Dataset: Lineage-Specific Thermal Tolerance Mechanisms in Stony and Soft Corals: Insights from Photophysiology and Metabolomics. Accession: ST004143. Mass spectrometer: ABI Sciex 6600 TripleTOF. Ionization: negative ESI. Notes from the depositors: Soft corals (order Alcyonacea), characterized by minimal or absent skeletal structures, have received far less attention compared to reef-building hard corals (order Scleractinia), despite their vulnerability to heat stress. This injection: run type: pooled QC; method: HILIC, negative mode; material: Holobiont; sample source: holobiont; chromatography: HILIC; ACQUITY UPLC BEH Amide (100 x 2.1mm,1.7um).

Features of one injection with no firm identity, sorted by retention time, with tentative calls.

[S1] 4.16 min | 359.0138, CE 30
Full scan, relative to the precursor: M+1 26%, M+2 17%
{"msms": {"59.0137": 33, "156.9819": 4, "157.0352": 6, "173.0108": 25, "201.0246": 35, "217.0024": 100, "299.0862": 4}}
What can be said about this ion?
Fragments with one fitting formula: 59.0137 C2H3O2-. No formula scored well. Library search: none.

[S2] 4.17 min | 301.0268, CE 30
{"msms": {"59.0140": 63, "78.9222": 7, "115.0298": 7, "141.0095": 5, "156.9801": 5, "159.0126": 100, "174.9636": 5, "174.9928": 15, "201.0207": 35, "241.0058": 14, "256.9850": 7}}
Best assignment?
Neutral losses: C2H4O2 to 241.0058. Fragments with one fitting formula: 59.0140 C2H3O2-. Candidate ion formulas, none certain: C7H14N2O7PS- (score 0.09, explains 89%). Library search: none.

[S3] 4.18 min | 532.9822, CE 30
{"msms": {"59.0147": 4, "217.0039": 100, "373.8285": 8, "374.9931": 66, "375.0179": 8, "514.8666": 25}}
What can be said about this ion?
Candidate ion formulas, none certain: C14H14O20P- (score 0.15, explains 75%). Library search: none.

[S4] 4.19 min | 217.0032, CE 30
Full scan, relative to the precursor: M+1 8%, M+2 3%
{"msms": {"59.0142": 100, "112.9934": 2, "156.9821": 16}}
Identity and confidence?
Neutral losses: C2H4O2 to 156.9821. Fragments with one fitting formula: 59.0142 C2H3O2-. Candidate ion formulas, none certain: C5H5N4O4S- (score 0.58, explains 100%); C4H11O6P2- (score 0.42, explains 100%). The first would be C5H6N4O4S as [M-H]-. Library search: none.

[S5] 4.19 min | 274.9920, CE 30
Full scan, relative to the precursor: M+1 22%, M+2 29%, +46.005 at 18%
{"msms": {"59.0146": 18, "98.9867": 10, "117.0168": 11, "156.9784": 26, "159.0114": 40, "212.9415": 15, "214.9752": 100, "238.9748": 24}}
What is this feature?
Reads as inorganic or metal-containing ion.

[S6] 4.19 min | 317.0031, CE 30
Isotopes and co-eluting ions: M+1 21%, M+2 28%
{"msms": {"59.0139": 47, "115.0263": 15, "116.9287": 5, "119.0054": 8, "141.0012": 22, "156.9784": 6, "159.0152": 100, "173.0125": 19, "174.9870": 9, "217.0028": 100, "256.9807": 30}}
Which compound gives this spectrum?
Neutral losses: C2H4O2 to 256.9807. Fragments with one fitting formula: 59.0139 C2H3O2-. Candidate ion formulas, none certain: C9H9N4O5S2- (score 0.13, explains 96%). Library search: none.

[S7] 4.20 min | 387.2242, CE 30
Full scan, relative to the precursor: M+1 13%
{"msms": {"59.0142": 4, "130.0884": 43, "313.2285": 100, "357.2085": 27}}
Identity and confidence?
Ion formula probably C17H31N4O6-.

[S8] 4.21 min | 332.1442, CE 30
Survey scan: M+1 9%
{"msms": {"110.0254": 51, "130.0874": [83, "C6H12NO2-"], "135.0221": 38, "153.0334": 100}}
Annotation?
Ion formula probably C17H19FN3O3-. A better scan would help confirm this.

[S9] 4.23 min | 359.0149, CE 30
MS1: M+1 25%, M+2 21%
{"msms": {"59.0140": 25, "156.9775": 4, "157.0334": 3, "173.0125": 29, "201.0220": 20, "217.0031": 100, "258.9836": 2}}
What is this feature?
Fragments with one fitting formula: 59.0140 C2H3O2-. Candidate ion formulas, none certain: C16H11N2O4S2- (score 0.23, explains 100%). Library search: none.

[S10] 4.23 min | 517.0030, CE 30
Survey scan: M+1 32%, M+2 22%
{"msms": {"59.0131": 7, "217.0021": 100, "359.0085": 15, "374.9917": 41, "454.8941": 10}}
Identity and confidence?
Reads as metal adduct ion.

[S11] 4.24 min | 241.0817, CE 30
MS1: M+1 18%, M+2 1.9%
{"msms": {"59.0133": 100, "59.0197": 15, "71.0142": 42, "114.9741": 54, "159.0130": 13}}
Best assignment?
Fragments with one fitting formula: 71.0142 C3H3O2-, 59.0133 C2H3O2-. No formula scored well. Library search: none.

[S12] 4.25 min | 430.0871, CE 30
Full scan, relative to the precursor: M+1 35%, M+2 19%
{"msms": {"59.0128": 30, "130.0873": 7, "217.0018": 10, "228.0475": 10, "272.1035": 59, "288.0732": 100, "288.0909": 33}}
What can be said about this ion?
Fragments with one fitting formula: 59.0128 C2H3O2-. No formula scored well. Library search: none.

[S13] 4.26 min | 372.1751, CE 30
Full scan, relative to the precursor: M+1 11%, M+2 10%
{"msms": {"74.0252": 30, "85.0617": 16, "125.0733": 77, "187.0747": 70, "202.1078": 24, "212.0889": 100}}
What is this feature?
Fragments with one fitting formula: 125.0733 C6H9N2O-, 74.0252 C2H4NO2-. Possible markers: 74.0252 (glycinate). Candidate ion formulas, none certain: C16H26N3O7- (score 0.08, explains 90%). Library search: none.

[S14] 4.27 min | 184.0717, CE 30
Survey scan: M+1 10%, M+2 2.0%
{"msms": {"41.9985": [100, "CNO-"], "58.0312": [14, "C2H4NO-"], "74.0258": [33, "C2H4NO2-"], "113.0766": 9}}
What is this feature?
Ion formula probably C7H10N3O3-.
Candidates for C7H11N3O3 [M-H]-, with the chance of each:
- N#CCCC(N)C(=O)NCC(=O)O (in silico), p=10%
- NC1=NC(C(=O)NCC(=O)O)CC1 (in silico), p=3%
- not listed, p=87%

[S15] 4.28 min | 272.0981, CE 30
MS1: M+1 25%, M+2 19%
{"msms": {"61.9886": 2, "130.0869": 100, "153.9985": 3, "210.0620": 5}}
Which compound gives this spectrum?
No formula scored well. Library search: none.
